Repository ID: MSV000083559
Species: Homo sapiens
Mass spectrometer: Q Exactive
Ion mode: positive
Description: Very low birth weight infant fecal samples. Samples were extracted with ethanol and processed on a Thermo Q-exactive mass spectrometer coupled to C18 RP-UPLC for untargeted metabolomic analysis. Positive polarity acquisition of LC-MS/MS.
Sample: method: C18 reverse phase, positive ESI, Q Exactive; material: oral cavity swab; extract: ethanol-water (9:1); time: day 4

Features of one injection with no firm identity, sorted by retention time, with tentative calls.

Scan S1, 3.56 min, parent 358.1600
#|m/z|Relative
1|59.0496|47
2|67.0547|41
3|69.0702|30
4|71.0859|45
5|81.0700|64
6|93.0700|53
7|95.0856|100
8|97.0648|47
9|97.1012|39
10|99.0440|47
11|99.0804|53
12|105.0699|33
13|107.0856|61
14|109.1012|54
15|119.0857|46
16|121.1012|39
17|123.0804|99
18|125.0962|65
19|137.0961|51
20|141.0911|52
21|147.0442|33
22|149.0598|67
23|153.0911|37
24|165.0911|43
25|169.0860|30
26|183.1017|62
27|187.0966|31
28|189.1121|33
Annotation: Small ions: 121.1012 C9H13+, 119.0857 C9H11+, 109.1012 C8H13+, 107.0856 C8H11+, 105.0699 C8H9+, 97.1012 C7H13+, 95.0856 C7H11+, 93.0700 C7H9+, 81.0700 C6H9+, 71.0859 C5H11+, 69.0702 C5H9+, 67.0547 C5H7+, 59.0496 C3H7O+. Candidate ion formulas, none certain: C15H24N3O7+, score 0.18.

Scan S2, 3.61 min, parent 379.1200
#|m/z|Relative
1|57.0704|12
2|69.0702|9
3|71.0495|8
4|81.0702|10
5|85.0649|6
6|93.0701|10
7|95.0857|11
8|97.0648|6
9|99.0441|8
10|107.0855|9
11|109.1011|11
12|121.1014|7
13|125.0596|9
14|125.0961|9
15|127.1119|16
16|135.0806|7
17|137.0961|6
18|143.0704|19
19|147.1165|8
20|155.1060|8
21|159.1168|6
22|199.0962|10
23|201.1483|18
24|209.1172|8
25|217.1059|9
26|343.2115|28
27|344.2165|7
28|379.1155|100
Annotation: Small ions: 159.1168 C12H15+, 147.1165 C11H15+, 121.1014 C9H13+, 109.1011 C8H13+, 107.0855 C8H11+, 95.0857 C7H11+, 93.0701 C7H9+, 81.0702 C6H9+, 69.0702 C5H9+, 57.0704 C4H9+.

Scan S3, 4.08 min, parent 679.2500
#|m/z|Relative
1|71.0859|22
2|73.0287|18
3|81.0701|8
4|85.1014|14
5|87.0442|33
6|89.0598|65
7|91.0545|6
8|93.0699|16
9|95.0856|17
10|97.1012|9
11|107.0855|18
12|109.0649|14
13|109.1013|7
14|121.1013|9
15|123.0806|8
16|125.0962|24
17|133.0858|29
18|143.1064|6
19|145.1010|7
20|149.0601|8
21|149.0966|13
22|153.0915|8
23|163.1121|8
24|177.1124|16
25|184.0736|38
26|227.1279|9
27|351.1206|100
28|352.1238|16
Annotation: Small ions: 149.0966 C10H13O+, 145.1010 C11H13+, 121.1013 C9H13+, 109.1013 C8H13+, 107.0855 C8H11+, 97.1012 C7H13+, 95.0856 C7H11+, 93.0699 C7H9+, 91.0545 C7H7+, 89.0598 C4H9O2+, 87.0442 C4H7O2+, 85.1014 C6H13+, 81.0701 C6H9+, 73.0287 C3H5O2+, 71.0859 C5H11+. Possible markers: 89.0598 (polyethylene glycol unit).

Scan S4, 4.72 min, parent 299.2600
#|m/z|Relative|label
1|55.0547|26|C4H7+
2|57.0704|55|C4H9+
3|62.0605|100|
4|67.0546|29|C5H7+
5|69.0702|83|C5H9+
6|71.0858|51|C5H11+
7|81.0701|80|C6H9+
8|83.0857|87|C6H11+
9|85.1013|24|C6H13+
10|93.0699|19|C7H9+
11|95.0855|81|C7H11+
12|97.1012|82|C7H13+
13|107.0855|17|C8H11+ (C10H24O3 lost)
14|109.1012|52|C8H13+ (C10H22O3 lost)
15|111.1168|36|C8H15+ (C10H20O3 lost)
16|119.0855|19|C9H11+ (C9H24O3 lost)
17|121.1012|21|C9H13+ (C9H22O3 lost)
18|123.1168|27|C9H15+ (C9H20O3 lost)
19|133.1012|29|C10H13+ (C8H22O3 lost)
20|135.1169|15|C10H15+ (C8H20O3 lost)
21|137.1324|14|C10H17+ (C8H18O3 lost)
22|147.1168|24|C11H15+ (C7H20O3 lost)
23|149.1325|16|C11H17+ (C7H18O3 lost)
24|155.1430|16|C10H19O+ (C8H16O2 lost)
25|161.1326|20|C12H17+ (C6H18O3 lost)
26|175.1483|14|
27|245.2263|41|C18H29+ (3 H2O lost)
28|263.2367|28|C18H31O+ (2 H2O lost)
Annotation: Ion formula probably C18H35O3+. This scan alone may not settle the call.
Structure candidates for C18H34O3 [M+H]+, most likely first: 9-Oxooctadecanoic acid, CCCCCCCCCC(=O)CCCCCCCC(=O)O 30% | 10-Oxooctadecanoic acid, CCCCCCCCC(=O)CCCCCCCCC(=O)O 4% | FA 18:1+1O, CCCCCCCCC1OC1CCCCCCCC(=O)O 3% | other 63%

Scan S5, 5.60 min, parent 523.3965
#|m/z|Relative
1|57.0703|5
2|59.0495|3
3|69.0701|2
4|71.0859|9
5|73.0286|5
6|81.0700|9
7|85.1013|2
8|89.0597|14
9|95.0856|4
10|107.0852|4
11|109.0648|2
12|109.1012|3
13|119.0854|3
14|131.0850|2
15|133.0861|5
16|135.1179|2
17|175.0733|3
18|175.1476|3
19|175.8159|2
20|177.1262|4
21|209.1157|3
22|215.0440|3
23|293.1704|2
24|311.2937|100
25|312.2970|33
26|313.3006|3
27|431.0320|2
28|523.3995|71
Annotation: Small ions: 89.0597 C4H9O2+, 81.0700 C6H9+, 71.0859 C5H11+, 57.0703 C4H9+.

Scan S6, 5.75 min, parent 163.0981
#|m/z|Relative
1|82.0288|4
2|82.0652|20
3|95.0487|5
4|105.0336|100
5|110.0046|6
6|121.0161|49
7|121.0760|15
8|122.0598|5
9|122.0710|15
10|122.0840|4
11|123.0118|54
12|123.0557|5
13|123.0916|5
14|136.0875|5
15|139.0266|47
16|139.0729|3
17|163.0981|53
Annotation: Ion formula probably C8H11N4+. This scan alone may not settle the call.

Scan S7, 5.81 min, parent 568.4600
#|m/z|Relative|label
1|57.0703|20|C4H9+
2|71.0859|8|C5H11+
3|81.0701|8|C6H9+
4|89.0597|19|
5|93.0698|14|C7H9+
6|95.0856|16|C7H11+
7|109.0645|8|C7H9O+
8|109.1010|19|C8H13+
9|111.0806|20|C7H11O+
10|123.0805|14|C8H11O+
11|125.0597|8|C7H9O2+
12|125.0960|16|C8H13O+
13|133.1012|20|C10H13+
14|139.0753|8|C8H11O2+
15|149.0964|20|C10H13O+
16|151.0751|17|C9H11O2+
17|151.1120|19|C10H15O+
18|153.0912|41|C9H13O2+
19|165.0912|36|C10H13O2+
20|167.1068|44|C10H15O2+
21|169.0855|8|C9H13O3+
22|177.0909|13|C11H13O2+
23|183.1016|100|C10H15O3+
24|195.1013|83|C11H15O3+
25|213.1117|26|C11H17O4+
26|259.1680|17|C17H23O2+
27|277.1789|35|C17H25O3+
28|295.1901|28|C17H27O4+
Annotation: C33H62NO6+; most likely C33H58O6 as [M+NH4]+. No structure assigned. This scan alone may not settle the call.

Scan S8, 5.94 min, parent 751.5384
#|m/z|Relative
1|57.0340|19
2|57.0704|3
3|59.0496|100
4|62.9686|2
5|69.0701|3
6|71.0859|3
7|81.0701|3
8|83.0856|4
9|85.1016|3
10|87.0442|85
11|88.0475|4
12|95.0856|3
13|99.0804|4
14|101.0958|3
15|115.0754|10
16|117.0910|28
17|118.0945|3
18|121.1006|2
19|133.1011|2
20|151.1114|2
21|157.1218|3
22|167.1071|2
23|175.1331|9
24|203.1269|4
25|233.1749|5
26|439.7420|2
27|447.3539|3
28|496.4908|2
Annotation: Small ions: 87.0442 C4H7O2+, 59.0496 C3H7O+, 57.0340 C3H5O+. Candidate ion formulas, none certain: C43H75O10+, score 0.16.
